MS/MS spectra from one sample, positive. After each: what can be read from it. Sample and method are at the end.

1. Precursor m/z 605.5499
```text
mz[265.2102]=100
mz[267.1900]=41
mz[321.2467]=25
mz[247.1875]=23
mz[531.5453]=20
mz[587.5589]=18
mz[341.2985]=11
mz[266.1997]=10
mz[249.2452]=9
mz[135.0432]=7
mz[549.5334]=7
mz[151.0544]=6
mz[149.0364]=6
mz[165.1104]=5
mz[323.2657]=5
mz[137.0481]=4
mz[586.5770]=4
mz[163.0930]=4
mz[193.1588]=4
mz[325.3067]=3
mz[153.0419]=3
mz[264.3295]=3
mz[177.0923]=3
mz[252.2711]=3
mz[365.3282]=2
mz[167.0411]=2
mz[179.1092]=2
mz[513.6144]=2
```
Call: Best ion formula, uncertain: C39H73O4+. This scan alone may not settle the call. Retention time: 3329 s.

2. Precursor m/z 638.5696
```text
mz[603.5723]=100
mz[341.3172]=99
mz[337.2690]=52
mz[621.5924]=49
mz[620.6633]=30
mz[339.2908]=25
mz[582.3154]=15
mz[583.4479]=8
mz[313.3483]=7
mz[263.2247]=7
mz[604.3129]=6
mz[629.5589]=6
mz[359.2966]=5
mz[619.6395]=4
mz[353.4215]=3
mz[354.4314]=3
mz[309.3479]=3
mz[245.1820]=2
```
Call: Best ion formula, uncertain: C39H76NO5+. Much of the strong signal is not assigned to this ion. Retention time: 3278 s.

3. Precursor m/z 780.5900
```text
mz[392.2966]=100 <C27H38NO+>
mz[420.3226]=92
mz[639.6017]=53
mz[389.3051]=41 <C25H41O3+>
mz[762.6321]=30
mz[721.5451]=20
mz[361.2662]=19
mz[184.0473]=11
mz[393.2830]=10
mz[737.5789]=8 <C44H82O6P+>
mz[394.2784]=5
mz[388.2910]=4
mz[745.6859]=4
mz[597.5225]=4
mz[390.2612]=3
mz[387.3467]=3
mz[509.3915]=3
mz[763.5280]=2
mz[600.6829]=2
mz[656.6169]=2
mz[364.3303]=2
mz[294.2842]=2
mz[655.6694]=2
```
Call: Best ion formula, uncertain: C45H83NO7P+. Likely class: Glycerophospholipids. Retention time: 3364 s.

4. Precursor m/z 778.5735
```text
mz[392.2855]=100
mz[387.2696]=42 <C28H35O+>
mz[760.6003]=17
mz[637.5826]=17
mz[654.6453]=11
mz[390.2458]=7
mz[743.6358]=7
mz[393.2820]=5
mz[418.2938]=5 <C25H40NO4+>
mz[420.3244]=3
mz[389.2698]=3
mz[394.2813]=2
mz[184.0406]=2
mz[735.5425]=2
```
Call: Best ion formula, uncertain: C45H81NO7P+. This scan alone may not settle the call. Retention time: 3363 s.

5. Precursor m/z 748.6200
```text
mz[184.0121]=100
mz[607.5716]=18
mz[364.2378]=17
mz[385.2471]=7 <C21H38O4P+>
mz[184.9967]=6
mz[730.6171]=3
```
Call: Probably PC O-34:0, C42H86NO7P, as [M+H]+. This scan alone may not settle the call. Retention time: 3348 s.

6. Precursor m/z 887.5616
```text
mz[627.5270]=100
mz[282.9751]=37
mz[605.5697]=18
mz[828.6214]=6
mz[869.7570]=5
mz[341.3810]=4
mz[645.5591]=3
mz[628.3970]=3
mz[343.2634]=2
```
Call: A weak lead: PI 38:4, C47H83O13P, [M+H]+. This scan alone may not settle the call. Retention time: 3303 s.

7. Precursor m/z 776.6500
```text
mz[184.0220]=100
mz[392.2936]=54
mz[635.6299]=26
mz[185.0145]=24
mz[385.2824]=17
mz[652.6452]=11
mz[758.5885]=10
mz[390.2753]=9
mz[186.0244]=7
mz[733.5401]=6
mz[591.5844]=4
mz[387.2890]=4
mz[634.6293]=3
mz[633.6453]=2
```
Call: Best ion formula, uncertain: C44H91NO7P+. This scan alone may not settle the call. Retention time: 3284 s.

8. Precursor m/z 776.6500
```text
mz[392.2921]=100
mz[184.0261]=67
mz[385.2655]=36
mz[591.5819]=25 <C43H75+>
mz[635.6263]=22
mz[185.0068]=18
mz[758.5845]=17
mz[390.2748]=16 <C20H41NO4P+>
mz[733.5569]=9
mz[577.5299]=9 <C34H74O4P+>
mz[652.6497]=7
mz[185.9913]=6
mz[387.3503]=6
mz[634.6088]=2
```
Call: A weak lead: PE O-39:0, C44H90NO7P, [M+H]+. This scan alone may not settle the call. Retention time: 3352 s.

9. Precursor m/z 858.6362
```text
mz[474.3597]=100 <C29H48NO4+>
mz[385.2567]=20
mz[840.6786]=12
mz[717.6355]=6
mz[475.0327]=4
mz[184.0073]=4
```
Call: Ion formula C51H89NO7P+; adduct and structure open. Likely class: Glycerophospholipids. This scan alone may not settle the call. Retention time: 3345 s.

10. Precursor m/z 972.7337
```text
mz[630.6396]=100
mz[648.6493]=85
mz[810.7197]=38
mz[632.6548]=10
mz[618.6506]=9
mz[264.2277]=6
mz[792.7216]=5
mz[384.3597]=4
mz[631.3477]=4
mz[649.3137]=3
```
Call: Ion formula C54H102NO13+; adduct and structure open. This scan alone may not settle the call. Retention time: 3331 s.

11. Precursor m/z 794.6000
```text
mz[184.0035]=100
mz[653.5698]=85
mz[735.5549]=29 <C43H78NO6P+•>
mz[434.3203]=22
mz[776.5565]=6
mz[613.6206]=5
mz[406.2928]=4 <C24H40NO4+>
mz[361.2220]=4
mz[523.4897]=3
mz[632.7328]=3
mz[614.6297]=3
mz[526.3542]=3
mz[185.0193]=3
mz[654.2745]=3
mz[652.6012]=2
mz[611.5494]=2
```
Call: Best ion formula, uncertain: C46H85NO7P+. Likely class: Glycerophospholipids. Retention time: 3316 s.

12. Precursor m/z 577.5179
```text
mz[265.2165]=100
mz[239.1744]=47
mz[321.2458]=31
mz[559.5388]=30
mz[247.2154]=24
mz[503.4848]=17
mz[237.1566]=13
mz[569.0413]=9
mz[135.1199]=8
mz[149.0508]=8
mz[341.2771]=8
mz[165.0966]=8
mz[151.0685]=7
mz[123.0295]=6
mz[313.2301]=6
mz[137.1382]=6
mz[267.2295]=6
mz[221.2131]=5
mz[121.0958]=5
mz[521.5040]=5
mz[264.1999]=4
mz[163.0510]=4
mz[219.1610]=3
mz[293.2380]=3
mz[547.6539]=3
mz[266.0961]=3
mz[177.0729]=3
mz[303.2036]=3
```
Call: Ion formula C37H69O4+; adduct and structure open. This scan alone may not settle the call. Retention time: 3317 s.

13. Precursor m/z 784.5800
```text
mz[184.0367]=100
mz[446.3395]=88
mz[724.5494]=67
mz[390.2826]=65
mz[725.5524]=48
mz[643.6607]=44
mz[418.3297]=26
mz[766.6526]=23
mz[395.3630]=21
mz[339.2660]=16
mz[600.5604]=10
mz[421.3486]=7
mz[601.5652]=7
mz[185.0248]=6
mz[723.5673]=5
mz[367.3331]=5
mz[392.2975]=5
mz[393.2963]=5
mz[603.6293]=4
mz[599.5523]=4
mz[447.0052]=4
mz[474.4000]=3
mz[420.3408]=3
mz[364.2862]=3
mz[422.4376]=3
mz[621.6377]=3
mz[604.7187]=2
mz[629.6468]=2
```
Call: Best ion formula, uncertain: C44H83NO8P+. This scan alone may not settle the call. Retention time: 3362 s.

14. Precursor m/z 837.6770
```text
mz[778.6611]=100
mz[779.6152]=19
mz[652.5726]=11 <C38H80NNaO3P+>
mz[654.6484]=4 <C43H85NNaO+>
mz[777.6652]=3
mz[184.0011]=3
```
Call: A weak lead: SM 42:1;O2, C47H95N2O6P, [M+Na]+. This scan alone may not settle the call. Retention time: 3305 s.

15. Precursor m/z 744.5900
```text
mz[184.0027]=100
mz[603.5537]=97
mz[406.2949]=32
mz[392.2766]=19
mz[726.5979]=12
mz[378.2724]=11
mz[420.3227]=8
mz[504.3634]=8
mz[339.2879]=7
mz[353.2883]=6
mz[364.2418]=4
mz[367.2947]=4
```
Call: Best ion formula, uncertain: C42H83NO7P+. This scan alone may not settle the call. Retention time: 3311 s.

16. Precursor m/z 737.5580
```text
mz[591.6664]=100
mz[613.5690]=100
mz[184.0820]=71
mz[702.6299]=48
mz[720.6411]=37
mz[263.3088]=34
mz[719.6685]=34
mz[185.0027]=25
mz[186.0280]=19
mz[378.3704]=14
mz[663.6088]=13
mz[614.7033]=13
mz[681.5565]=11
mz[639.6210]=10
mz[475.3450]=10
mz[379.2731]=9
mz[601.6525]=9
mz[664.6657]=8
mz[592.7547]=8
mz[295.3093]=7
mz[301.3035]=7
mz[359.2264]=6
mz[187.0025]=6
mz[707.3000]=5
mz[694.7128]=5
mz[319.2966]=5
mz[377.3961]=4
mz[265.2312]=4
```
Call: Best ion formula, uncertain: C42H78N2O6P+. This scan alone may not settle the call. Retention time: 3325 s.

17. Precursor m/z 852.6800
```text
mz[711.6432]=100
mz[184.0040]=47
mz[710.6520]=13 <C44H89NO3P+>
mz[653.5756]=11 <C43H75NO3+•>
mz[709.7225]=7
mz[852.6733]=5 <precursor>
mz[793.6590]=4
mz[794.5955]=3
mz[185.0014]=3
mz[579.5741]=3
mz[792.6679]=2
mz[835.5133]=2
mz[834.5698]=2
```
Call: Likely formula C50H94NO7P ([M+H]+, ion C50H95NO7P+). This scan alone may not settle the call. Retention time: 3286 s.

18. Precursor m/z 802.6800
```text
mz[640.6362]=100 <C44H82NO+>
mz[661.6334]=21
mz[184.0010]=18 <C7H4O6+•>
mz[759.5688]=7
mz[603.5516]=4
mz[641.4288]=4
mz[184.9945]=3
mz[660.6135]=3
mz[784.6646]=2
```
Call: A weak lead: HexCer 40:0;O3, C46H91NO9, [M+H]+. This scan alone may not settle the call. Retention time: 3308 s.

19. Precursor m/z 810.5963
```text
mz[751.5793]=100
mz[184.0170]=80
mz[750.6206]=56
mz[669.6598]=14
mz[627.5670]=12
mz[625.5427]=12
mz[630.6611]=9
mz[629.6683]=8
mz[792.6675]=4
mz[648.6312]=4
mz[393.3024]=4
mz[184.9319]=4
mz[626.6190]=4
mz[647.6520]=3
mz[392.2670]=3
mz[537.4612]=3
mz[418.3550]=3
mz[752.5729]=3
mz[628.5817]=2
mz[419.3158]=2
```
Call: Best ion formula, uncertain: C46H85NO8P+. Retention time: 3295 s.

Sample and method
Organism: Homo sapiens
Instrument: LTQ Orbitrap Velos
Study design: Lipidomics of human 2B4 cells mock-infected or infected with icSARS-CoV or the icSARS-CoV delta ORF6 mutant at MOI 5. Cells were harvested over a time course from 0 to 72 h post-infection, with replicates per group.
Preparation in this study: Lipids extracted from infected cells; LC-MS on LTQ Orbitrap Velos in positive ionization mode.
Treatment: icSARS-CoV infection
Strain: 2B4
Dose: MOI 5
Material: cells
Time: 12 h post-infection
Method: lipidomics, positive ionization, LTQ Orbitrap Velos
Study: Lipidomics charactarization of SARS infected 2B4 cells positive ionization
